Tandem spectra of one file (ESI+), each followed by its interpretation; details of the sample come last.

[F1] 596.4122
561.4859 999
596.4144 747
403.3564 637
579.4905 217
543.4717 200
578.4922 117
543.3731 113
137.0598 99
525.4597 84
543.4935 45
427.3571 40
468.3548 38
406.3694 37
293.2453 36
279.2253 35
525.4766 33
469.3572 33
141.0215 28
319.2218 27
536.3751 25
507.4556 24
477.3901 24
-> Tentative composition C33H58NO8+. Some main peaks are unassigned, so the spectrum may be mixed. It comes off at 177 s.

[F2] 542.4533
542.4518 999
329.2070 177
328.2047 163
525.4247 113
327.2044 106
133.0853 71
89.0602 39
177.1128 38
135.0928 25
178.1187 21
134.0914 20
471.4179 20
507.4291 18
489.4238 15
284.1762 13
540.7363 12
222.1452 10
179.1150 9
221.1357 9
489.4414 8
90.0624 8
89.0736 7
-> Tentative composition C28H62NO8+. The selected precursor is its M+2 isotope peak. It comes off at 145 s.

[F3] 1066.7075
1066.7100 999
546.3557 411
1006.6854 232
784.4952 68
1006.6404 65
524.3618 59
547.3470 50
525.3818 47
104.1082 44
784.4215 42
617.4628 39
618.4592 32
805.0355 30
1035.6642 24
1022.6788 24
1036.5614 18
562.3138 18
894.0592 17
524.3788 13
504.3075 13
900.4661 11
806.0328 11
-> Mass differences fit C2H4O2 to 1006.6854. Low-mass fragments fit 104.1082 C5H14NO+. It comes off at 146 s.

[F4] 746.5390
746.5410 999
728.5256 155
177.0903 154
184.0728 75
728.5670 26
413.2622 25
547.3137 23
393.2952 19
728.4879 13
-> Candidate ion formulas, none certain: C38H77NNaO11+ (score 0.19, explains 84%). It comes off at 212 s.

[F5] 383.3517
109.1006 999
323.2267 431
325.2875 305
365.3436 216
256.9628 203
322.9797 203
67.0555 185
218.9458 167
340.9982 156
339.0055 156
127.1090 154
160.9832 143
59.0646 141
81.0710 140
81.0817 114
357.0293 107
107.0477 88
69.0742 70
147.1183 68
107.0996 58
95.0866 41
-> Tentative composition C24H47O3+. It comes off at 221 s.

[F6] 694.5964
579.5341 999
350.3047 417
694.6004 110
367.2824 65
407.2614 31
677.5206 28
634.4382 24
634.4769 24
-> Candidate ion formulas, none certain: C42H80NO6+ (score 0.63, explains 69%). Top candidate: [M+NH4]+ of C42H76O6. Assuming C42H80NO6+: main product ions: 579.5341 C37H71O4+, 367.2824 C22H39O4+, 350.3047 C22H40NO2+. It comes off at 196 s.

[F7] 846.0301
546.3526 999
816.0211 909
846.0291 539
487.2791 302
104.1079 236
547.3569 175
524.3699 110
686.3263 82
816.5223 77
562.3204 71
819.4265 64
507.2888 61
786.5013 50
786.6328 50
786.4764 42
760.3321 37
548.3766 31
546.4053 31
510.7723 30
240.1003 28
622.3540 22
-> Mass differences fit CH2O to 816.0211. Low-mass fragments fit 104.1079 C5H14NO+. It comes off at 143 s.

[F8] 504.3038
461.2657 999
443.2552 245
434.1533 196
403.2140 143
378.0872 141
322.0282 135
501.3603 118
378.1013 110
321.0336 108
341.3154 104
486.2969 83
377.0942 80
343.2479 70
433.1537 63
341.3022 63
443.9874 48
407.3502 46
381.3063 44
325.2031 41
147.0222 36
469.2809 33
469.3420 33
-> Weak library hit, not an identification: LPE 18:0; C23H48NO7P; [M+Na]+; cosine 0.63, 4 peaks. It comes off at 153 s.

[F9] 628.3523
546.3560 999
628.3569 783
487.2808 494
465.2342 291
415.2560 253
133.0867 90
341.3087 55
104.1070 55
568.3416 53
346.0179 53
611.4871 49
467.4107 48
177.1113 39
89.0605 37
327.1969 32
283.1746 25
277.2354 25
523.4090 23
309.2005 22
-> Low-mass fragments fit 133.0867 C6H13O3+, 104.1070 C5H14NO+. It comes off at 145 s.

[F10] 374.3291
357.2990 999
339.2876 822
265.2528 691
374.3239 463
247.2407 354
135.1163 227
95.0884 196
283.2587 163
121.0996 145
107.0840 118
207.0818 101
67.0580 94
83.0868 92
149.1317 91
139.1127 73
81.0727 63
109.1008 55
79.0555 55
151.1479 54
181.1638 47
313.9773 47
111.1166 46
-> Probably MG 18:1, C21H40O4, as [M+NH4]+. Confidence 0.90. It comes off at 178 s.
Peak assignments: 374.3239 C21H44NO4+ (precursor) | 357.2990 C21H41O4+ | 339.2876 C21H39O3+ | 265.2528 C18H33O+ | 247.2407 C18H31+ | 151.1479 C11H19+ | 149.1317 C11H17+ | 139.1127 C9H15O+ | 135.1163 C10H15+ | 111.1166 C8H15+ | 109.1008 C8H13+ | 83.0868 C6H11+ | 79.0555 C6H7+

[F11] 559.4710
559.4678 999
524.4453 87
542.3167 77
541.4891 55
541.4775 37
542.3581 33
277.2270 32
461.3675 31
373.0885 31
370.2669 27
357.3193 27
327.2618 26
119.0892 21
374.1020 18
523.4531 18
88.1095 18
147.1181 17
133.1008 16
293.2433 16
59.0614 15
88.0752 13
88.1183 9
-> Mass differences fit 2 H2O to 523.4531. Low-mass fragments fit 147.1181 C11H15+, 88.0752 C4H10NO+, 59.0614 C2H7N2+. It comes off at 186 s.

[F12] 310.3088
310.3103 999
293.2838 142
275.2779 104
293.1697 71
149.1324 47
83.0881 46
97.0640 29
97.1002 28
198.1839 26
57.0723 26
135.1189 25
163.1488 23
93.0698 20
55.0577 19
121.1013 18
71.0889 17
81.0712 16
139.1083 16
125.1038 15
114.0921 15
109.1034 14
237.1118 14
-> Probably FA 20:1 amide, C20H39NO, as [M+H]+. It comes off at 216 s.

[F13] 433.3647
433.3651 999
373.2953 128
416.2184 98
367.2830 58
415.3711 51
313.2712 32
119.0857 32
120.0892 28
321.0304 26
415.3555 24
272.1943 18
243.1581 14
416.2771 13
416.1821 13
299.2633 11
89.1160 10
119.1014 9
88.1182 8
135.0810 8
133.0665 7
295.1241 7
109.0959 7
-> Mass differences fit H2O to 415.3555. Low-mass fragments fit 119.0857 C9H11+. It comes off at 189 s.

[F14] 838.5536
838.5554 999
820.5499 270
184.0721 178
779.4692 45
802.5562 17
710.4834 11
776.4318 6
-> Probably PC 38:6;O2, C46H80NO10P, as [M+H]+. Confidence 0.81. It comes off at 218 s.
Peak assignments: 838.5554 C46H81NO10P+ (precursor) | 820.5499 C46H79NO9P+ | 184.0721 C9H12O4+•

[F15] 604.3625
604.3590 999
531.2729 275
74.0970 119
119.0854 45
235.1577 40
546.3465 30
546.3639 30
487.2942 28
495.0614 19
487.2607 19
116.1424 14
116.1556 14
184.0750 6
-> Low-mass fragments fit 119.0854 C9H11+, 116.1424 C7H18N+, 74.0970 C4H12N+. It comes off at 130 s.

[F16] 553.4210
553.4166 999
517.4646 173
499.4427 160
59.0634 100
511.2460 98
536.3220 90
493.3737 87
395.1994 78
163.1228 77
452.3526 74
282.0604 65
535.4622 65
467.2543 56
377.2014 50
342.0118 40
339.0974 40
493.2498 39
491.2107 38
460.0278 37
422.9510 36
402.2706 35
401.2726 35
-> Low-mass fragments fit 163.1228 C10H15N2+. It comes off at 236 s.

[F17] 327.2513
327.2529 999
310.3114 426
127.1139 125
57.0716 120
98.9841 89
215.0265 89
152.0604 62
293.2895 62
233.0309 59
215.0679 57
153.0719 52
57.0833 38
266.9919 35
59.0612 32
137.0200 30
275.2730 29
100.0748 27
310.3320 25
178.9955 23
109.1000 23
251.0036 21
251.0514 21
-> Tentative composition C19H35O4+. The call may need more than this one scan. It comes off at 229 s.

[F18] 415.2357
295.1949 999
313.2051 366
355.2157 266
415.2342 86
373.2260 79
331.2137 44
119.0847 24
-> Candidate ion formulas, none certain: C19H35N4O4S+ (score 0.08, explains 97%). Mass differences fit C2H4O2 to 355.2157. It comes off at 135 s.

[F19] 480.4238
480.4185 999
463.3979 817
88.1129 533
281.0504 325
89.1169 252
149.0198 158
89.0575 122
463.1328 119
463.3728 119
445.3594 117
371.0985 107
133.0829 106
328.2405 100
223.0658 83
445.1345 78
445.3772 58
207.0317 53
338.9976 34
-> Mass differences fit NH3 to 463.3979. Low-mass fragments fit 88.1129 C5H14N+. It comes off at 216 s.

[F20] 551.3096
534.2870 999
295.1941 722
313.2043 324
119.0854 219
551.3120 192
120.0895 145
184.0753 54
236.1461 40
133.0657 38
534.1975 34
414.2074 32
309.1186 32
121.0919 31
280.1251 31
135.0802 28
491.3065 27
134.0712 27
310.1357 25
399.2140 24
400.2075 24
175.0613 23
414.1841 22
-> Candidate ion formulas, none certain: C24H47N4O8S+ (score 0.12, explains 94%). Mass differences fit NH3 to 534.2870. Low-mass fragments fit 119.0854 C9H11+. It comes off at 135 s.

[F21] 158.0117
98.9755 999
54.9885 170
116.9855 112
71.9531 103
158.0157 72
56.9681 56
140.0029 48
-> Likely inorganic or metal-containing ion. Confidence 0.80. It comes off at 226 s.

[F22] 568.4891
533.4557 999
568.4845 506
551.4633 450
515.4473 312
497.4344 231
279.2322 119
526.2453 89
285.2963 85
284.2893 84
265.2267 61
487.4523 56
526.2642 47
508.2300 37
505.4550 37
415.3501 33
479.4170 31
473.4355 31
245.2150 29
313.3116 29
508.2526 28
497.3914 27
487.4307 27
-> Mass differences fit NH3 to 551.4633, H2O + NH3 to 533.4557. It comes off at 204 s.

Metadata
Method: positive mode
Run type: pooled QC
Study: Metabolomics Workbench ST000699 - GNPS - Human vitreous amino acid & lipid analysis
Keywords: Metabolomics Workbench, ST000699, MS analysis
Accession: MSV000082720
